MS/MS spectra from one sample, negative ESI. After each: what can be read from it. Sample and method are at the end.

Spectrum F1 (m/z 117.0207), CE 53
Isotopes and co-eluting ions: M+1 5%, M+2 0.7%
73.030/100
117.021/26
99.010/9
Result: Ion formula C5HN4-; adduct and structure open. This ion alone may not settle the call. Elutes at 10.6 min.

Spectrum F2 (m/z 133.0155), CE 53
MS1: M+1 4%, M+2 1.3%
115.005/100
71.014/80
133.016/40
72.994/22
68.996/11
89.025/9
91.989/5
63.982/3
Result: Tentative composition C5HN4O-. A better scan would help confirm this. Elutes at 10.7 min.

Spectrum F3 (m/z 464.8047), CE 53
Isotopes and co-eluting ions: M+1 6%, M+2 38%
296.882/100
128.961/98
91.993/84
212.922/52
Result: Reads as inorganic or metal-containing ion. (p = 0.80). Elutes at 10.7 min.

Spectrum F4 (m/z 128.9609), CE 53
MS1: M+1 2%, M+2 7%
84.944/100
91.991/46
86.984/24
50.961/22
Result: Reads as inorganic or metal-containing ion. A better scan would help confirm this. (p = 0.78). Elutes at 10.6 min.

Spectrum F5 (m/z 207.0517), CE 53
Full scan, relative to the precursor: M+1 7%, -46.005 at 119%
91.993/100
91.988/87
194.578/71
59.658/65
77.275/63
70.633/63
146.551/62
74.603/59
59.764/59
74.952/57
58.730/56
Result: Tentative composition C7H11O7-. A better scan would help confirm this. Much of the strong signal is not assigned to this ion. Elutes at 10.5 min.

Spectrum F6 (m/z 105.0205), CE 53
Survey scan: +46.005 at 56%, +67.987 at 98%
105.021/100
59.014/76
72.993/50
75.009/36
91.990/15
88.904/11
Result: Precursor loses CH2O to 75.009, CH4O to 72.993. By mass alone: 75.009 C2H3O3-, 72.993 C2HO3-, 59.014 C2H3O2-. No confident formula. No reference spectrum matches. Elutes at 10.5 min.

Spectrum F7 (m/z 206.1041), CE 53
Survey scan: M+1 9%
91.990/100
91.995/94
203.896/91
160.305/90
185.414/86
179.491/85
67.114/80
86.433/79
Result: Tentative composition C8H16NO5-. A better scan would help confirm this. Much of the strong signal is not assigned to this ion. Elutes at 10.5 min.

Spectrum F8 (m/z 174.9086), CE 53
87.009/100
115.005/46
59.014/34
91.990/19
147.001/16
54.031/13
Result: No confident formula. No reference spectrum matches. The spectrum may be mixed. Elutes at 10.6 min.

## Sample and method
Instrument: Thermo Q Exactive Orbitrap
Run type: pooled QC
Run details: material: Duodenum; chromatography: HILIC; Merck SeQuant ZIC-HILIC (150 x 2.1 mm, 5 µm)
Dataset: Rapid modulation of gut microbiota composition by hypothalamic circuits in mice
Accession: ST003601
